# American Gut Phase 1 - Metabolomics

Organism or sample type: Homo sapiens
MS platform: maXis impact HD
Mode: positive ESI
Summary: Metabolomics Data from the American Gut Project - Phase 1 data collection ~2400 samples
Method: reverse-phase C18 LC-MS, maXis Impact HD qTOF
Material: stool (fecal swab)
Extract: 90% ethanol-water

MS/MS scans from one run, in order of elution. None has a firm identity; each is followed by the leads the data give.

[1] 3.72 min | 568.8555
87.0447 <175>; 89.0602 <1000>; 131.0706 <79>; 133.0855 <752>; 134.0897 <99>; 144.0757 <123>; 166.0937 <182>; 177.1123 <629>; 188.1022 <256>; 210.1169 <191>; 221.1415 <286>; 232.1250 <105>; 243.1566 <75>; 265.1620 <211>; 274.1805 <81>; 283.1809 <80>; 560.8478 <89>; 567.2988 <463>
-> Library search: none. No formula scored well. Fragments with one fitting formula: 144.0757 C5H10N3O2+, 131.0706 C6H11O3+, 89.0602 C4H9O2+, 87.0447 C4H7O2+. Often a marker: 89.0602 (polyethylene glycol unit); isomers are possible.

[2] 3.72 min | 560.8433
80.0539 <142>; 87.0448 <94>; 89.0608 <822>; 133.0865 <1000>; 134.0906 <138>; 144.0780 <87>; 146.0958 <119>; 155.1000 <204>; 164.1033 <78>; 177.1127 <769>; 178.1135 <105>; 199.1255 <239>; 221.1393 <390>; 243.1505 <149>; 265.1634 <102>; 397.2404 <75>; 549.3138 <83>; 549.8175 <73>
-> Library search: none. No formula scored well. Fragments with one fitting formula: 146.0958 C10H12N+, 87.0448 C4H7O2+.

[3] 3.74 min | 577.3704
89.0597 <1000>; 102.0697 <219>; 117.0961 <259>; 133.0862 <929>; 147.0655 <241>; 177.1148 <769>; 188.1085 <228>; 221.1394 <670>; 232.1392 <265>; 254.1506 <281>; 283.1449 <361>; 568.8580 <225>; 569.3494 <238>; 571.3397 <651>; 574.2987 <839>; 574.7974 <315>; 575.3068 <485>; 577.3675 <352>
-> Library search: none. No formula scored well. Fragments with one fitting formula: 89.0597 C4H9O2+. Often a marker: 89.0597 (polyethylene glycol unit); isomers are possible.

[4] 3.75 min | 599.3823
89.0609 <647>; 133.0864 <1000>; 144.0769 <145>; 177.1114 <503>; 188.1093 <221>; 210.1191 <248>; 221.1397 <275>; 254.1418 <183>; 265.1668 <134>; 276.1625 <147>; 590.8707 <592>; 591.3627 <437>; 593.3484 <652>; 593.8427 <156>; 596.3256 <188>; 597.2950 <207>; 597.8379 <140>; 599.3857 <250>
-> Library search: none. No formula scored well.

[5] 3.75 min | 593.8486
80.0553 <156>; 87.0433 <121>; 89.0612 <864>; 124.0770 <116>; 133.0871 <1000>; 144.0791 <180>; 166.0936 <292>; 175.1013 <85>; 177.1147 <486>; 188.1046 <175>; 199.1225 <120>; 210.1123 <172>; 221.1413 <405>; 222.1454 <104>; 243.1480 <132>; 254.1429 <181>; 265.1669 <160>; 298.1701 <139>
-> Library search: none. No formula scored well. Fragments with one fitting formula: 87.0433 C4H7O2+.

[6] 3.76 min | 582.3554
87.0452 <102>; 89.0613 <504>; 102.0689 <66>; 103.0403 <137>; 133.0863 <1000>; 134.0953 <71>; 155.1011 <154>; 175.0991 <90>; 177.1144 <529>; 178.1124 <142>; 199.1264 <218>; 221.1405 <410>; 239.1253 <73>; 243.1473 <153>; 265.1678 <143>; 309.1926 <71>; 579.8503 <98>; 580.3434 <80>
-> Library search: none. No formula scored well. Fragments with one fitting formula: 134.0953 C9H12N+.

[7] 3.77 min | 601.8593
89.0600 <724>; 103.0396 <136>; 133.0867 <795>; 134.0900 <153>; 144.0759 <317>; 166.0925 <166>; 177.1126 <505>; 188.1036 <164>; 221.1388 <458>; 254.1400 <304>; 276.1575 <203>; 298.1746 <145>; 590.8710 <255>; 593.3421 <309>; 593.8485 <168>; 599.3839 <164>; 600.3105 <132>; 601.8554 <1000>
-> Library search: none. No formula scored well. Fragments with one fitting formula: 144.0759 C5H10N3O2+, 103.0396 C4H7O3+, 89.0600 C4H9O2+. Often a marker: 89.0600 (polyethylene glycol unit); isomers are possible.

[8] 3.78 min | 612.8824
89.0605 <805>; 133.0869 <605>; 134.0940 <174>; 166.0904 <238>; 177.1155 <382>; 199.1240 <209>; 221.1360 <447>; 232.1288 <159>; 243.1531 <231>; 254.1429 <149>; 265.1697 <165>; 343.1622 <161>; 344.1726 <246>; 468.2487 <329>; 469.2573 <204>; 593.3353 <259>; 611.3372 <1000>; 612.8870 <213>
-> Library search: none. No formula scored well. Fragments with one fitting formula: 89.0605 C4H9O2+. Often a marker: 89.0605 (polyethylene glycol unit); isomers are possible.

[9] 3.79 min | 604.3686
87.0488 <110>; 89.0599 <557> C4H9O2+; 102.0686 <126>; 103.0390 <135> C4H7O3+; 124.0815 <182>; 131.0706 <152> C6H11O3+; 133.0866 <1000>; 155.1019 <113>; 177.1105 <696>; 178.1179 <116>; 199.1243 <261>; 221.1393 <643> C10H21O5+; 243.1511 <146>; 265.1601 <177>; 309.1916 <118> C14H29O7+; 593.3415 <133>; 601.3271 <123>; 601.8611 <207>
-> Tentative composition C30H54NO11+. This scan alone may not settle the call. Confidence 0.83.

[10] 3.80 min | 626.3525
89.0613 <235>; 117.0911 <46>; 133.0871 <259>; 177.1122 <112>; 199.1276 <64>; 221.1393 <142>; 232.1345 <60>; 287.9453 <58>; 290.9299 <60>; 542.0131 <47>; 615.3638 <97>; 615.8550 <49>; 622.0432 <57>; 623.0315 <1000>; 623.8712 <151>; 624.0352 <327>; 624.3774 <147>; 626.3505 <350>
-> Tentative composition C32H52NO11+. This scan alone may not settle the call. Much of the strong signal is not assigned to this ion.

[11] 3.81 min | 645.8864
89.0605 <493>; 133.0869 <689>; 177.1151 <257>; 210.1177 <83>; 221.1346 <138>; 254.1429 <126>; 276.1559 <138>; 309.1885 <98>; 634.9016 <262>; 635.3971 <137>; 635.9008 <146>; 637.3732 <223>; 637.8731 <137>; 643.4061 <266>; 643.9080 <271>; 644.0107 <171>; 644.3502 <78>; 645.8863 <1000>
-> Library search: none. No formula scored well. Fragments with one fitting formula: 89.0605 C4H9O2+. Often a marker: 89.0605 (polyethylene glycol unit); isomers are possible.

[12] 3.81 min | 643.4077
89.0600 <570> C4H9O2+; 131.0702 <108> C6H11O3+; 133.0866 <1000>; 166.0907 <130>; 177.1141 <233>; 210.1143 <145>; 221.1420 <132>; 240.1198 <132>; 254.1435 <89>; 276.1548 <123>; 296.1966 <95>; 317.7054 <93>; 634.8973 <387>; 637.3685 <225>; 637.8788 <257>; 638.3732 <95>; 641.8129 <136>; 643.4077 <622> C34H59O11+ precursor
-> Tentative composition C34H59O11+. This scan alone may not settle the call. Confidence 0.63.

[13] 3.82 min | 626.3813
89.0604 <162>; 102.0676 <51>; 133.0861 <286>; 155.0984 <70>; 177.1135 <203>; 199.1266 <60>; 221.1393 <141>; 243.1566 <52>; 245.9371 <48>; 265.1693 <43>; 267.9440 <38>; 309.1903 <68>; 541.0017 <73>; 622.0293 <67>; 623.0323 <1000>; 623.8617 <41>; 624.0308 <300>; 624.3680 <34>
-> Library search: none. No formula scored well. Fragments with one fitting formula: 89.0604 C4H9O2+. Often a marker: 89.0604 (polyethylene glycol unit); isomers are possible.

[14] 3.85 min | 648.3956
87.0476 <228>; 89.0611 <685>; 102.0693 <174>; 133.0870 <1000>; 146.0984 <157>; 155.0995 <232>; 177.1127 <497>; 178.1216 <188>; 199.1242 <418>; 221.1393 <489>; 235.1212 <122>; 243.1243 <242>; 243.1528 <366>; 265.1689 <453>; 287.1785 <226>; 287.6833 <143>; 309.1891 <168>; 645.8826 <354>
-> Tentative composition C32H58NO12+. This scan alone may not settle the call.

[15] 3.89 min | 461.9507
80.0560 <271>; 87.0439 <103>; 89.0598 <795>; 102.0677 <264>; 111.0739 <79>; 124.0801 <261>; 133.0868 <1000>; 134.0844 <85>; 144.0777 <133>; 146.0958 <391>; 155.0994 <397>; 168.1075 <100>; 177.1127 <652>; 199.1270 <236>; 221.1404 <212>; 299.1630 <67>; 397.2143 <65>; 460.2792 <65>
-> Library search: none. No formula scored well. Fragments with one fitting formula: 146.0958 C10H12N+, 89.0598 C4H9O2+, 87.0439 C4H7O2+. Often a marker: 89.0598 (polyethylene glycol unit); isomers are possible.

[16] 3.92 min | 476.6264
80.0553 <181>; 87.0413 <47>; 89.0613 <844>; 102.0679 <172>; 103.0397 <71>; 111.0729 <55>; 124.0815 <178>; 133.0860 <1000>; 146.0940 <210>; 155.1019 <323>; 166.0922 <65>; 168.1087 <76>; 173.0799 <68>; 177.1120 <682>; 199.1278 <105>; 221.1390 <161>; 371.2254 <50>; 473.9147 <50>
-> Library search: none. No formula scored well. Fragments with one fitting formula: 103.0397 C4H7O3+.

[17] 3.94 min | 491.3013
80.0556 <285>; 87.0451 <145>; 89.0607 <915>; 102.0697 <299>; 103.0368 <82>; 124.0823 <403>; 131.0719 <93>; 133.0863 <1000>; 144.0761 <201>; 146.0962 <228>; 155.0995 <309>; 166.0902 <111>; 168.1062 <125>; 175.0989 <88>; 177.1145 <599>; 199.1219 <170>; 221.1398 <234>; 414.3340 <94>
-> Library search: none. No formula scored well. Fragments with one fitting formula: 146.0962 C10H12N+, 144.0761 C5H10N3O2+.

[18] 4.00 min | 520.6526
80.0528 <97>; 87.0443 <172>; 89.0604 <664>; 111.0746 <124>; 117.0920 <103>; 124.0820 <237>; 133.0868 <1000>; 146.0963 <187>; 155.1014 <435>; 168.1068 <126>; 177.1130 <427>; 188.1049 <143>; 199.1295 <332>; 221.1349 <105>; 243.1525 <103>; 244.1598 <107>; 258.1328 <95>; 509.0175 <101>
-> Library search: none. No formula scored well. Fragments with one fitting formula: 146.0963 C10H12N+, 89.0604 C4H9O2+, 87.0443 C4H7O2+. Often a marker: 89.0604 (polyethylene glycol unit); isomers are possible.

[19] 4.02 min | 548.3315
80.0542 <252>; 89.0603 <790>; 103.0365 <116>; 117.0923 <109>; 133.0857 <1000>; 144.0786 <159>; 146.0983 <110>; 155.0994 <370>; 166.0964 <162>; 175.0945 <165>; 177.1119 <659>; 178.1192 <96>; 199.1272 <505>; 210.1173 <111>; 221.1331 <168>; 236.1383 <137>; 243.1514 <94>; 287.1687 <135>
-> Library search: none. No formula scored well. Fragments with one fitting formula: 166.0964 C8H12N3O+, 89.0603 C4H9O2+. Often a marker: 89.0603 (polyethylene glycol unit); isomers are possible.

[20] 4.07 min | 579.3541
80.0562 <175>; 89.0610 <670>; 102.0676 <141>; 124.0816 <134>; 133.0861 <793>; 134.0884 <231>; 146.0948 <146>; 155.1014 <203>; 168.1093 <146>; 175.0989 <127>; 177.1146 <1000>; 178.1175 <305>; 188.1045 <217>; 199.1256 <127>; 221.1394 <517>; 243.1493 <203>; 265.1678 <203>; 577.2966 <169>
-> Tentative composition C32H51O9+. This scan alone may not settle the call. Much of the strong signal is not assigned to this ion.

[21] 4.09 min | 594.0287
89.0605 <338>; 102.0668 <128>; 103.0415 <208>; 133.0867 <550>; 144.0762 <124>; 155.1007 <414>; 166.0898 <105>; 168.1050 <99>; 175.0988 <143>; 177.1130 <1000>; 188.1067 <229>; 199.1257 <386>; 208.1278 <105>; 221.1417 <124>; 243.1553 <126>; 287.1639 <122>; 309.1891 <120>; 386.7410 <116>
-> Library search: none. No formula scored well. Fragments with one fitting formula: 144.0762 C5H10N3O2+, 89.0605 C4H9O2+. Often a marker: 89.0605 (polyethylene glycol unit); isomers are possible.

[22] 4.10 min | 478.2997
87.0442 <43> C4H7O2+; 89.0597 <57>; 101.0655 <21>; 124.0797 <31>; 133.0875 <83>; 177.1110 <31>; 313.9540 <21>; 350.2098 <23>; 380.3326 <784> C27H42N+ (loss of H2O4S); 381.3339 <216>; 382.3362 <41>; 398.3437 <203>; 399.3444 <77>; 429.1599 <21>; 475.2618 <31>; 476.0024 <22>; 476.7537 <34>; 478.3005 <1000> C27H44NO4S+ precursor
-> Tentative composition C27H44NO4S+. This scan alone may not settle the call. Confidence 0.69.

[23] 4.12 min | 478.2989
80.0571 <54>; 89.0593 <233>; 133.0640 <58> C9H9O+; 133.0854 <97>; 144.0803 <69> C10H10N+; 146.0950 <65>; 166.0879 <47>; 177.1128 <93>; 210.1180 <45>; 221.1335 <53>; 294.1594 <46>; 380.3316 <525> C27H42N+ (loss of H2O4S); 381.2919 <61>; 381.3370 <176>; 398.3409 <229> C27H44NO+ (loss of SO3); 399.3452 <56>; 445.2079 <50>; 478.3002 <1000> C27H44NO4S+ precursor
-> Tentative composition C27H44NO4S+. Confidence 0.57.

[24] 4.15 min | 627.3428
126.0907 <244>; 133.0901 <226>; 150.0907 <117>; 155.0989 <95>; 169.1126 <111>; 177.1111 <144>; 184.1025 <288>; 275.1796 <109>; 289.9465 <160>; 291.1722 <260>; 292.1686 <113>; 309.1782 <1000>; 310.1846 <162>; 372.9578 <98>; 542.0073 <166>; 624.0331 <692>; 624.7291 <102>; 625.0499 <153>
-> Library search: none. No formula scored well.

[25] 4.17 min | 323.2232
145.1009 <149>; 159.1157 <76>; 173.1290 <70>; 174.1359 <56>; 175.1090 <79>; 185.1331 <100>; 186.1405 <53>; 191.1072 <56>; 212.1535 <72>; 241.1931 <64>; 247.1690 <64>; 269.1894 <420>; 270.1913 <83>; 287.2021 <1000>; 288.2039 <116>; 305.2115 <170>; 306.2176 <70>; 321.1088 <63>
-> Tentative composition C19H31O4+.
